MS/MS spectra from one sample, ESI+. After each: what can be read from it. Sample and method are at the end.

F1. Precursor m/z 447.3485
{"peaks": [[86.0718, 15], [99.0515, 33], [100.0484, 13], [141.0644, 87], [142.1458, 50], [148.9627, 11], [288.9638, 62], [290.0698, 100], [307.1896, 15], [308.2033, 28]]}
Ion formula probably C28H47O4+. A better scan would help confirm this. Much of the strong signal is not assigned to this ion. Observed at 15.8 min.

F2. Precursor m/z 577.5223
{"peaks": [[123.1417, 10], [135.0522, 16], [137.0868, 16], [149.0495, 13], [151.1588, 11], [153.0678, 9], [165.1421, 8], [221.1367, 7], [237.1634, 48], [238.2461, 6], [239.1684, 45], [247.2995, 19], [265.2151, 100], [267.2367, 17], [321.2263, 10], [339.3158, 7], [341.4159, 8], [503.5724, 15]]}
The ion is C37H69O4+. A better scan would help confirm this. Much of the strong signal is not assigned to this ion. Observed at 15.5 min.

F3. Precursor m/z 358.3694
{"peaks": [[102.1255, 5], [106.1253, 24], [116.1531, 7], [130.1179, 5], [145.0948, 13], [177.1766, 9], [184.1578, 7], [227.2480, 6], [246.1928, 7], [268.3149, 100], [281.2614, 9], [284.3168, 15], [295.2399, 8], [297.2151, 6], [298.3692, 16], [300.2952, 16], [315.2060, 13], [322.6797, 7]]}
The ion is C22H48NO2+. Observed at 15.4 min.

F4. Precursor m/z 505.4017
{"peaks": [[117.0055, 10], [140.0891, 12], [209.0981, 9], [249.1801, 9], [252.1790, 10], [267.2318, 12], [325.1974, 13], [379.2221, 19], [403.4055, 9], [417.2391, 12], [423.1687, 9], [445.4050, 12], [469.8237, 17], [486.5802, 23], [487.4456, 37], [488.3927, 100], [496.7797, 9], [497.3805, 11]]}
Ion formula probably C30H53N2O4+. A better scan would help confirm this. Observed at 16.4 min.

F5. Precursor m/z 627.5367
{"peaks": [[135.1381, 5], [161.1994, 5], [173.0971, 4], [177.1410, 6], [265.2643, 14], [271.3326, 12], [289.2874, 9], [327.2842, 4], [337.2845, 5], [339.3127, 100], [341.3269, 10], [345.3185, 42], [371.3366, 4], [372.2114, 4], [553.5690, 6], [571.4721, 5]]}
The ion is C41H71O4+. A better scan would help confirm this. Much of the strong signal is not assigned to this ion. Observed at 16.4 min.

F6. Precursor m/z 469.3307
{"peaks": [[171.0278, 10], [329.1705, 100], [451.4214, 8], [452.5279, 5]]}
Ion formula probably C28H46NaO4+. A better scan would help confirm this. Observed at 15.5 min.

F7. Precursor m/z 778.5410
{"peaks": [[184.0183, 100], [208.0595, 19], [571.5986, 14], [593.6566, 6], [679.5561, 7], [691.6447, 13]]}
Ion formula probably C44H77NO8P+. Much of the strong signal is not assigned to this ion. Observed at 16.3 min.

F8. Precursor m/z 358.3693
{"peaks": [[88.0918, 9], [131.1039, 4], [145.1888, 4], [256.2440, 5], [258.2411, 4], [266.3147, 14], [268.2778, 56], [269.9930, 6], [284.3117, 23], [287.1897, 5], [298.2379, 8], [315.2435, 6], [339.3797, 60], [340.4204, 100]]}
The ion is C22H48NO2+. Observed at 16.0 min.

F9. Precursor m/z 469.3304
{"peaks": [[184.2167, 9], [327.6547, 5], [329.2128, 100, "C21H29O3+"], [451.4825, 27], [452.4741, 15]]}
Ion formula probably C28H46NaO4+. Confidence 0.68. Observed at 16.1 min.

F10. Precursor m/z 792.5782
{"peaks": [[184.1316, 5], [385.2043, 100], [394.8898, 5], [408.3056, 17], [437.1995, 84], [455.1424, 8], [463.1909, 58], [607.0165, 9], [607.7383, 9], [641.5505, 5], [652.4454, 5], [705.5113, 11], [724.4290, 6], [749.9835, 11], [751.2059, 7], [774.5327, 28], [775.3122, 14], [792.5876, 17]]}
Ion formula probably C42H83NO10P+. Much of the strong signal is not assigned to this ion. Observed at 15.9 min.

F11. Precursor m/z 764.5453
{"peaks": [[194.9048, 100], [569.6755, 4], [570.5494, 76, "C35H72NO4+"], [592.5213, 99], [610.5386, 9]]}
Ion formula probably C40H79NO10P+. A better scan would help confirm this. Confidence 0.71. Observed at 16.1 min.

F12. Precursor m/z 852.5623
{"peaks": [[283.1923, 100, "C16H27O4+"], [570.5340, 13], [592.5235, 14]]}
Ion formula probably C43H83NO13P+. A better scan would help confirm this. Confidence 0.70. Observed at 15.9 min.

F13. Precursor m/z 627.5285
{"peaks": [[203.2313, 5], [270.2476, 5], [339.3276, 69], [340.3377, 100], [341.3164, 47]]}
Ion formula probably C41H69O4+. What was isolated is the M+2 isotope of that ion. Observed at 15.4 min.

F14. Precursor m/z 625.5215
{"peaks": [[91.0546, 42, "C7H7+"], [93.0702, 33, "C7H9+"], [95.0859, 66, "C7H11+"], [97.1015, 18, "C7H13+"], [105.0703, 28, "C8H9+"], [107.0859, 20, "C8H11+"], [109.1016, 40, "C8H13+"], [117.0703, 29, "C9H9+"], [119.0860, 32, "C9H11+"], [121.1015, 16, "C9H13+"], [123.1173, 16, "C9H15+"], [131.0861, 40, "C10H11+"], [133.1018, 21, "C10H13+"], [145.1018, 23, "C11H13+"], [159.1177, 17, "C12H15+"], [201.1648, 18, "C15H21+"], [341.3062, 100, "C21H41O3+"], [625.5212, 41, "precursor"]]}
Ion formula probably C41H69O4+. Observed at 15.9 min.

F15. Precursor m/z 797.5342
{"peaks": [[120.9667, 35], [195.0037, 5, "C3H9NaO6P+"], [222.0146, 6], [339.2909, 100, "C21H39O3+"], [361.2728, 11, "C21H38NaO3+"], [459.2501, 71, "C21H41NaO7P+"]]}
Ion formula probably C42H79NaO10P+. Observed at 15.8 min.

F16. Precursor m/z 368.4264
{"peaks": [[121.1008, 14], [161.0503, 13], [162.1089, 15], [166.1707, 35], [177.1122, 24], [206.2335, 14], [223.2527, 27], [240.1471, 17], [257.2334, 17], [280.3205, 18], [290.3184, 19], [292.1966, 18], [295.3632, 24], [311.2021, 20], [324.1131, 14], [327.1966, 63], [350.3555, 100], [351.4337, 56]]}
Ion formula probably C25H54N+. Much of the strong signal is not assigned to this ion. Observed at 15.6 min.

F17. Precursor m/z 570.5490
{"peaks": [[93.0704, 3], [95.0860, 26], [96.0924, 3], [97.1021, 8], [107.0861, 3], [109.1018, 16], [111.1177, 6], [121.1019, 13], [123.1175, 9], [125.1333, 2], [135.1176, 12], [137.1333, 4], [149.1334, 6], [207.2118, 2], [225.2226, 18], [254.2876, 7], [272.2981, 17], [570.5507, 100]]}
Fragments with one fitting formula: 149.1334 C11H17+, 137.1333 C10H17+, 135.1176 C10H15+, 125.1333 C9H17+, 123.1175 C9H15+, 121.1019 C9H13+, 111.1177 C8H15+, 109.1018 C8H13+, 107.0861 C8H11+, 97.1021 C7H13+, 95.0860 C7H11+, 93.0704 C7H9+. Observed at 16.1 min.

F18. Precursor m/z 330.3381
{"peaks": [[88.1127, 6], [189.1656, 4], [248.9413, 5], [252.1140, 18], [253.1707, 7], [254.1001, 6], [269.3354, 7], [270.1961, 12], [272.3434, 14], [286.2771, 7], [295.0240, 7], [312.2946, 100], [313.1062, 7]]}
Ion formula probably C20H44NO2+. Much of the strong signal is not assigned to this ion. Observed at 15.6 min.

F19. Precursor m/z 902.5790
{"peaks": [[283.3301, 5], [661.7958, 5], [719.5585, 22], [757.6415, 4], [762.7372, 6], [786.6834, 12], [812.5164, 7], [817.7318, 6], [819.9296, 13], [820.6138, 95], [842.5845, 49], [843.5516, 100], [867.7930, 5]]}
Ion formula probably C47H85NO13P+. A better scan would help confirm this. Much of the strong signal is not assigned to this ion. Observed at 16.0 min.

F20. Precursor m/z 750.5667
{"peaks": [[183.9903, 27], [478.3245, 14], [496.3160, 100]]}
Ion formula probably C40H81NO9P+. A better scan would help confirm this. Observed at 15.9 min.

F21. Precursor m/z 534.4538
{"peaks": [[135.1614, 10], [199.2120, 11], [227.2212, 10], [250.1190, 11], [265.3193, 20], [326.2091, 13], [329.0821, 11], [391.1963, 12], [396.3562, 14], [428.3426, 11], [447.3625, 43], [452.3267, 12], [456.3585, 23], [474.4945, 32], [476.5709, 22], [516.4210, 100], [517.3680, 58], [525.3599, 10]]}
Ion formula probably C33H60NO4+. Much of the strong signal is not assigned to this ion. Observed at 15.3 min.

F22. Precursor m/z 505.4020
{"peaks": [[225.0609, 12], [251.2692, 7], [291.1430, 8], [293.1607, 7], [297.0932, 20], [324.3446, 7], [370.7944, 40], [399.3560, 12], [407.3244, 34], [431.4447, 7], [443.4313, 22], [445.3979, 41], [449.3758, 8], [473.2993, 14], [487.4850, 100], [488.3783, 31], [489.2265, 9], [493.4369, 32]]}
Ion formula probably C30H53N2O4+. A better scan would help confirm this. Much of the strong signal is not assigned to this ion. Observed at 15.8 min.

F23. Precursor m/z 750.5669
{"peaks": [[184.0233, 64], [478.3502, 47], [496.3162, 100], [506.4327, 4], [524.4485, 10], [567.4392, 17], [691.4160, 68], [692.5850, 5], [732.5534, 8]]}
Ion formula probably C40H81NO9P+. A better scan would help confirm this. Observed at 15.5 min.

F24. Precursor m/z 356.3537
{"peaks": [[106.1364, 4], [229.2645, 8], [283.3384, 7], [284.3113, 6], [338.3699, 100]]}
The ion is C22H46NO2+. Much of the strong signal is not assigned to this ion. Observed at 16.0 min.

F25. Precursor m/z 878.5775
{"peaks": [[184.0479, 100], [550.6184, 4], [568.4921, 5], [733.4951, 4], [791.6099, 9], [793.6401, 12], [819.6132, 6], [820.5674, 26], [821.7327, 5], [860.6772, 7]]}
Ion formula probably C45H85NO13P+. A better scan would help confirm this. Observed at 16.1 min.

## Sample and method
Species: Homo sapiens
MS platform: LTQ Orbitrap Velos
Treatment: viral protein orf9c plasmid
Strain: HEK293T
Time: 48 h
Material: cells
Study: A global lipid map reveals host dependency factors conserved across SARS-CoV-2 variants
